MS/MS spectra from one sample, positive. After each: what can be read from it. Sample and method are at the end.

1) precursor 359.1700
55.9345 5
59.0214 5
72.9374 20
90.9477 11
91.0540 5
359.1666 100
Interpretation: Reads as iron adduct ion (FeC17H35O2S+). A better scan would help confirm this. Elutes at 7.8 min.

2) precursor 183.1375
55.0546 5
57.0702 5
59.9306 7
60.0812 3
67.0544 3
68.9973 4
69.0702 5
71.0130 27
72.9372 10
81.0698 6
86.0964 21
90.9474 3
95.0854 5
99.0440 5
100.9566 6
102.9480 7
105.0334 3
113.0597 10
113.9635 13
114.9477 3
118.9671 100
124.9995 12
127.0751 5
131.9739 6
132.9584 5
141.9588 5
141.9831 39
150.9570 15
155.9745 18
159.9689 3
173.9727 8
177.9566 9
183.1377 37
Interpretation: Fragments with one fitting formula: 113.0597 C6H9O2+, 81.0698 C6H9+, 71.0130 C3H3O2+, 57.0702 C4H9+. Elutes at 7.9 min.

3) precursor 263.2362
55.0548 5 C4H7+
57.0703 14 C4H9+
67.0545 35 C5H7+
69.0700 13 C5H9+
71.0857 7 C5H11+
79.0542 9 C6H7+
81.0699 66 C6H9+
83.0854 12 C6H11+
85.0648 5 C5H9O+
85.1012 5 C6H13+
91.0540 9 C7H7+
93.0697 19 C7H9+
95.0854 65 C7H11+
97.0646 5 C6H9O+
97.1011 9 C7H13+
105.0698 13 C8H9+
107.0853 19 C8H11+
109.1010 49 C8H13+
111.0801 5 C7H11O+
119.0852 15 C9H11+
121.1010 25 C9H13+
123.1166 23 C9H15+
133.1011 25 C10H13+
135.1167 17 C10H15+
137.1323 10 C10H17+
147.1166 17 C11H15+
149.1324 15 C11H17+
151.1482 5 C11H19+
161.1320 14 C12H17+
163.1480 13 C12H19+
165.1638 6 C12H21+ (loss of C6H10O)
175.1478 14 C13H19+ (loss of C5H12O)
189.1635 7 C14H21+ (loss of C4H10O)
245.2261 53 C18H29+ (loss of H2O)
246.2294 5
263.2364 100 C18H31O+ precursor
Interpretation: Ion formula C18H31O+; adduct and structure open. Class: Fatty Acyls. Elutes at 7.9 min.

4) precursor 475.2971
57.0703 18 C4H9+
134.9811 3
251.0461 73 C12H12O4P+
307.1085 63 C16H20O4P+
308.1118 3
363.1718 100 C20H28O4P+
364.1740 10
419.2345 14 C24H36O4P+ (loss of C4H8)
420.2396 3
Interpretation: Likely formula C28H43O4P ([M+H]+, ion C28H44O4P+). Class: Organic phosphoric acids and derivatives. Elutes at 7.9 min.
Possible structures for C28H43O4P [M+H]+ (probability): bis(2,4-ditert-butylphenyl) hydrogen phosphate, CC(C)(C)c1ccc(OP(=O)(O)Oc2ccc(C(C)(C)C)cc2C(C)(C)C)c(C(C)(C)C)c1 (0.30); bis(2,6-ditert-butylphenyl) hydrogen phosphate, CC(C)(C)c1cccc(C(C)(C)C)c1OP(=O)(O)Oc1c(C(C)(C)C)cccc1C(C)(C)C (0.07); CC(C)(C)CC(C)(C)c1ccc(OP(=O)(O)Oc2ccc(C(C)(C)CC(C)(C)C)cc2)cc1 (0.04); bis(3,5-ditert-butylphenyl) hydrogen phosphate, CC(C)(C)c1cc(OP(=O)(O)Oc2cc(C(C)(C)C)cc(C(C)(C)C)c2)cc(C(C)(C)C)c1 (0.03); something else (0.56)

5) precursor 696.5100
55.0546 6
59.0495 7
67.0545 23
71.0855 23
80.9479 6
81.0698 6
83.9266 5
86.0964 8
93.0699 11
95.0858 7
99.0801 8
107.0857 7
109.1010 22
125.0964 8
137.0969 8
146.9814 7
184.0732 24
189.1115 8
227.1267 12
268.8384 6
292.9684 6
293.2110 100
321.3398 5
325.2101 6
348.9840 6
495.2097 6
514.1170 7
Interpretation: Fragments with one fitting formula: 125.0964 C8H13O+, 109.1010 C8H13+, 107.0857 C8H11+, 99.0801 C6H11O+, 95.0858 C7H11+, 93.0699 C7H9+, 86.0964 C5H12N+, 81.0698 C6H9+, 71.0855 C5H11+, 67.0545 C5H7+, 59.0495 C3H7O+, 55.0546 C4H7+. Elutes at 7.9 min.

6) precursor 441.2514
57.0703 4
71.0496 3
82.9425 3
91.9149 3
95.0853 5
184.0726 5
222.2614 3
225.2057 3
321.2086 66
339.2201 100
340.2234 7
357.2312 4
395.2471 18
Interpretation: Mass differences fit CH2O2 to 395.2471. Formula candidates: C21H37N4O4S+ (score 0.43, explains 84%). Elutes at 7.9 min.

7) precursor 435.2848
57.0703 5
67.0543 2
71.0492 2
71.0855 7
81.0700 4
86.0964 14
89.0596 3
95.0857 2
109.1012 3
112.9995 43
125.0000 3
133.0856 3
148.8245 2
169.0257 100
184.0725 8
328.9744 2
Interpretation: Fragments with one fitting formula: 86.0964 C5H12N+, 71.0855 C5H11+. Elutes at 7.9 min.

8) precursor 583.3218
57.0703 11 C4H9+
71.0855 10 C5H11+
81.0698 8 C6H9+
83.0854 10 C6H11+
85.1012 18 C6H13+
95.0852 11 C7H11+
97.1013 6 C7H13+
98.9840 29 H4O4P+
109.1004 7 C8H13+
155.0102 100 C3H8O5P+
280.2648 5
341.3045 65 C21H41O3+
342.3043 7
Interpretation: Likely the lipid LPI 18:0 (C27H53O12P, [M+H-H2O]+). Elutes at 7.9 min.

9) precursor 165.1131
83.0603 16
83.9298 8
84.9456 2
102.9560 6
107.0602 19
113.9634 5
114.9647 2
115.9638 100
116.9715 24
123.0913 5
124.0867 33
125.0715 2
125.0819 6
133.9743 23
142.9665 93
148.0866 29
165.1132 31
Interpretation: Best ion formula, uncertain: C8H13N4+. Much of the strong signal is not assigned to this ion. Elutes at 8.0 min.

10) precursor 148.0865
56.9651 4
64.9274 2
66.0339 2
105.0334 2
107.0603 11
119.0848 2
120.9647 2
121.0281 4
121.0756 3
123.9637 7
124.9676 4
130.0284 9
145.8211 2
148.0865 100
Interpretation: Best ion formula, uncertain: C8H10N3+. Elutes at 8.0 min.

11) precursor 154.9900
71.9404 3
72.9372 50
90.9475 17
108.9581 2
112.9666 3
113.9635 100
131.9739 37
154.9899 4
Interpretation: Likely inorganic or metal-containing ion. Elutes at 8.0 min.

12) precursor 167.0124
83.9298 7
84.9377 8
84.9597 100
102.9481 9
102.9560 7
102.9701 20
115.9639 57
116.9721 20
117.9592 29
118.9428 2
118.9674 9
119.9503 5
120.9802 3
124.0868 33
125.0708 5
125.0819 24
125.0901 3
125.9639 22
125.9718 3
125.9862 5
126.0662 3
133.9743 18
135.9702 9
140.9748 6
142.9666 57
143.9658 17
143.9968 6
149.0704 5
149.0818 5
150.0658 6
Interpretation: Likely inorganic or metal-containing ion. Elutes at 8.0 min.

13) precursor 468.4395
57.0703 9 C4H9+
58.9306 4
62.0603 11 C2H8NO+
63.9322 4
81.0701 10 C6H9+
102.0911 23 C5H12NO+
311.2936 55 C20H39O2+
368.3518 72 C23H46NO2+
468.4406 100 C29H58NO3+ precursor
Interpretation: [M+H]+ of C29H57NO3; probably CCCCCCCCCCCCCCCCCC(=O)OCCN1C(C)(C)CC(O)CC1(C)C or a near isomer. Class: Fatty Acyls. Elutes at 8.0 min.
Possible structures for C29H57NO3 [M+H]+ (probability): CCCCCCCCCCCCCCCCCC(=O)OCCN1C(C)(C)CC(O)CC1(C)C (0.71); something else (0.29)

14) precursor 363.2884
50.0497 7
55.9584 6
57.0702 7 C4H9+
95.0854 15 C7H11+
123.0799 30 C8H11O+
129.0511 8
167.1967 7
179.1418 9 C12H19O+
230.0377 9
307.2268 14 C19H31O3+ (loss of C4H8)
363.2889 100 C23H39O3+ precursor
Interpretation: Best ion formula, uncertain: C23H39O3+. Elutes at 8.0 min.
Possible structures for C23H38O3 [M+H]+ (probability): tetradecyl 4-methoxy-3-methylbenzoate, CCCCCCCCCCCCCCOC(=O)c1ccc(OC)c(C)c1 (0.09); ethyl 3-dodecoxy-4,5-dimethylbenzoate, CCCCCCCCCCCCOc1cc(C(=O)OCC)cc(C)c1C (0.03); something else (0.88)

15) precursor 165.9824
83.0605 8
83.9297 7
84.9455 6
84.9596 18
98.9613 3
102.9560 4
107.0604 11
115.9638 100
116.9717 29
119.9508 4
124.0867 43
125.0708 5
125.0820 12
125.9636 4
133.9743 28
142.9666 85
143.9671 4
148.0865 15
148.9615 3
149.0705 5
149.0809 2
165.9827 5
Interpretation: Likely inorganic or metal-containing ion. Elutes at 8.0 min.

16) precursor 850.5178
71.0733 4
71.0857 5 C5H11+
86.0963 100 C5H12N+
95.0850 3
146.9814 25 C2H5NaO4P+
150.9239 2
150.9623 2
175.1557 2
184.0730 65
185.0768 4
194.2315 3
407.7433 2
667.4520 17
791.4409 4
Interpretation: Best ion formula, uncertain: C44H78NNaO11P+. Elutes at 8.0 min.
Possible structures for C44H78NO11P [M+Na]+ (probability): CCCCCC=CCC1C(=CC2OC2CCCC(=O)OC(COC(=O)CCCCCCCCCCCCCCC)COP(=O)([O-])OCC[N+](C)(C)C)C(=O)CC1O (0.21); CCCCCCC=CCCCCCCCC(=O)OCC(COP(=O)([O-])OCC[N+](C)(C)C)OC(=O)CCCC=CCC1C(O)CC(=O)C1C=CC(O)CCCCC (0.06); CCCCCCCCCCCCCCCC(=O)OCC(COP(=O)([O-])OCC[N+](C)(C)C)OC(=O)CCCC=CCC1OC1C=C1C(=O)CC(O)C1CCCCC (0.05); CCCCCCC=CCCCCCCCC(=O)OC(COC(=O)CCCC=CCC1C(O)CC(=O)C1C=CC(O)CCCCC)COP(=O)([O-])OCC[N+](C)(C)C (0.04); something else (0.64)

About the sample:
Sample origin: Mus musculus
Mass spectrometer: Q Exactive
Study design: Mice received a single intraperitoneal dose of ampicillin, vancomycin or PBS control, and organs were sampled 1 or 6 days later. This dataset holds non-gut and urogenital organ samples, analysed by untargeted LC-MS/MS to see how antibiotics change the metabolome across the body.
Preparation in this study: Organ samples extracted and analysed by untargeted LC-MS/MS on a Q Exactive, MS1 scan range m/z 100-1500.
Sample metadata: material: thymus; sex: female
Project: ABX 3D Mouse Plates 22-28
MassIVE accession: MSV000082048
